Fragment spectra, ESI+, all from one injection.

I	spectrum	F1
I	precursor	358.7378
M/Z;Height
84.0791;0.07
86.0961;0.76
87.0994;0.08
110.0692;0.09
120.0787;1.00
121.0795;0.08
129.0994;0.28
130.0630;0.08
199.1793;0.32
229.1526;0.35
Small ions: 86.0961 C5H12N+, 84.0791 C5H10N+. No formula scored well. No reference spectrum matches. tR 3.5 min.

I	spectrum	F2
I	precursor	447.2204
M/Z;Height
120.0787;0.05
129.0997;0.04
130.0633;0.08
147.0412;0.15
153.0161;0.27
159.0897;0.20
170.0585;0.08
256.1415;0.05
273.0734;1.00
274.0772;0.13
Likely formula C22H30N4O6 ([M+H]+, ion C22H31N4O6+). A better scan would help confirm this. (p = 0.81). tR 3.5 min.
Peak formulas, by exact mass: m/z 130.0633 C9H8N+ | m/z 153.0161 C7H5O4+ | m/z 159.0897 C10H11N2+ | m/z 170.0585 C11H8NO+ | m/z 256.1415 C15H18N3O+ loss of C7H13NO5 | m/z 273.0734 C15H13O5+ loss of C7H18N4O

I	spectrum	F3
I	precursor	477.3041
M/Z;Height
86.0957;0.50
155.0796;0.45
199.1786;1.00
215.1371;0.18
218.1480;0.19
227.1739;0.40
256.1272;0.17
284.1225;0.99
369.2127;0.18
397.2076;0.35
Small ions: 86.0957 C5H12N+. Tentative formulas, best first: C25H41N4O5+ 0.17. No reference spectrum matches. tR 3.5 min.

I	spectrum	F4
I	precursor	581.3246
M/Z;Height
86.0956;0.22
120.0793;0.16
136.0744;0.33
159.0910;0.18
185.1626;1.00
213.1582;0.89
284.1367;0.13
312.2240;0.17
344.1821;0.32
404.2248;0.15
Small ions: 86.0956 C5H12N+. No formula scored well. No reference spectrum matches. tR 3.6 min.

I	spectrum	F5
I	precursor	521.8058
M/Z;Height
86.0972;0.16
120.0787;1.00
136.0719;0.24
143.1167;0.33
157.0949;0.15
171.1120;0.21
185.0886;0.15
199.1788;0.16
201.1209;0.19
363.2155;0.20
Small ions: 86.0972 C5H12N+. No formula scored well. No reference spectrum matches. tR 3.6 min.

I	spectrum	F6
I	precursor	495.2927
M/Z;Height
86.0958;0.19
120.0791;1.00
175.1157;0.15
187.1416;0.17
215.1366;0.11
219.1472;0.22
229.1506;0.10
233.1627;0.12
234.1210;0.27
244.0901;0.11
Small ions: 86.0958 C5H12N+. No formula scored well. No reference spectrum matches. tR 3.6 min.

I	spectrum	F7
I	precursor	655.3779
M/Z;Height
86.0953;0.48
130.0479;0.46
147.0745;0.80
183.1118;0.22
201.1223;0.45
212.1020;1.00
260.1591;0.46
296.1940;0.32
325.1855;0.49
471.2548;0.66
Small ions: 86.0953 C5H12N+. No formula scored well. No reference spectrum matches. tR 3.6 min.

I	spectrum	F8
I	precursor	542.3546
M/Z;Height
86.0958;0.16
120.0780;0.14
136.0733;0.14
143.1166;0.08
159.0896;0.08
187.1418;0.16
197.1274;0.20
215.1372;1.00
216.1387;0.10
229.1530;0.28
Likely formula C26H47N5O7 ([M+H]+, ion C26H48N5O7+). (p = 0.87). tR 3.7 min.
Peak formulas, by exact mass: m/z 86.0958 C5H12N+ | m/z 143.1166 C7H15N2O+ | m/z 159.0896 C10H11N2+ | m/z 187.1418 C9H19N2O2+ | m/z 197.1274 C10H17N2O2+ | m/z 215.1372 C10H19N2O3+ | m/z 229.1530 C11H21N2O3+

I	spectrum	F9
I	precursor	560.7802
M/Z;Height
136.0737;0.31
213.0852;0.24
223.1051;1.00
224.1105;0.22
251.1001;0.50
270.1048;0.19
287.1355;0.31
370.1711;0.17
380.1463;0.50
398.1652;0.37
No formula scored well. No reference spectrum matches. tR 3.7 min.

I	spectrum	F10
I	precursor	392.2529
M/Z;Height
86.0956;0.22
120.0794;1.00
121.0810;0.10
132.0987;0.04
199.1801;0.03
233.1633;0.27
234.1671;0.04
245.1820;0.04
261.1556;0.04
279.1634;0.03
[M+H]+ of C21H33N3O4; a weak lead is Phe-Leu-Ile, CCC(C)C(NC(=O)C(CC(C)C)NC(=O)C(N)Cc1ccccc1)C(=O)O or something close to it. Likely class: Polypeptides. (p = 0.53). tR 3.8 min.
Peak formulas, by exact mass: m/z 86.0956 C5H12N+ | m/z 233.1633 C14H21N2O+ loss of C7H13NO3 | m/z 261.1556 C15H21N2O2+ loss of C6H13NO2

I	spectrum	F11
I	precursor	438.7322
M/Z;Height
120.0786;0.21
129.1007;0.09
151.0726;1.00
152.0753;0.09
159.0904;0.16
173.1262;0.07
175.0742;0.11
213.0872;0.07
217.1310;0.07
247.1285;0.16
No formula scored well. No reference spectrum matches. tR 3.8 min.

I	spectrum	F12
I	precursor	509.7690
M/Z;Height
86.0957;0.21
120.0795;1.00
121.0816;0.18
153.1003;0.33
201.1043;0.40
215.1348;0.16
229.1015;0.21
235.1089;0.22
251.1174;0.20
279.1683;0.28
Small ions: 86.0957 C5H12N+. No formula scored well. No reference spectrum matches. tR 3.8 min.

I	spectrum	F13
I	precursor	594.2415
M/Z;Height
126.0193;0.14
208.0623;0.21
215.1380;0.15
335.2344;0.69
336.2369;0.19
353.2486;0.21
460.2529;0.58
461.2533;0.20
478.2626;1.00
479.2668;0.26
Likely formula C26H43NO10S2 ([M+H]+, ion C26H44NO10S2+). Likely class: Steroids and steroid derivatives. (p = 0.85). tR 3.8 min.
Ranked candidates for C26H43NO10S2 [M+H]+: 0.04 CC(CCC(=O)NCCS(=O)(=O)O)C1CCC2C3C(=O)CC4CC(OS(=O)(=O)O)CCC4(C)C3CC(O)C12C (in silico) | 0.03 CC(CCC(=O)NCCS(=O)(=O)O)C1CCC2C3C(OS(=O)(=O)O)CC4CC(=O)CCC4(C)C3CC(O)C12C (in silico) | 0.03 CC(CCC(=O)NCCS(=O)(=O)O)C1CCC2C3C(O)CC4CC(=O)CCC4(C)C3CC(OS(=O)(=O)O)C12C (in silico) | 0.90 other
Peak formulas, by exact mass: m/z 126.0193 C2H8NO3S+ | m/z 208.0623 C7H14NO4S+

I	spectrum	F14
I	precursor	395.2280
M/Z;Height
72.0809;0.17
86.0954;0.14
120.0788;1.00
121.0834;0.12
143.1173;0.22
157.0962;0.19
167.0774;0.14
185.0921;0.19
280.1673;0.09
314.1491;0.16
Small ions: 86.0954 C5H12N+, 72.0809 C4H10N+. No formula scored well. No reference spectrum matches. tR 3.8 min.

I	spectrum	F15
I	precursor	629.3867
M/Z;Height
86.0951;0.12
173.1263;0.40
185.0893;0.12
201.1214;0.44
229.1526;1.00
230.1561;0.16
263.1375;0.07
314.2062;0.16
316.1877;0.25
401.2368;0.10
Likely formula C29H52N6O9 ([M+H]+, ion C29H53N6O9+). (p = 0.73). tR 3.8 min.
Peak formulas, by exact mass: m/z 86.0951 C5H12N+ | m/z 173.1263 C8H17N2O2+ | m/z 185.0893 C8H13N2O3+ | m/z 201.1214 C9H17N2O3+ | m/z 229.1526 C11H21N2O3+ | m/z 316.1877 C19H26NO3+ | m/z 401.2368 C18H33N4O6+

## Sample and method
Organism: Mus musculus
Acquired on: impact
Method: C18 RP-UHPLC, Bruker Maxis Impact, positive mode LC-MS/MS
Keywords: GNPS, Metabolomics, mus musculus
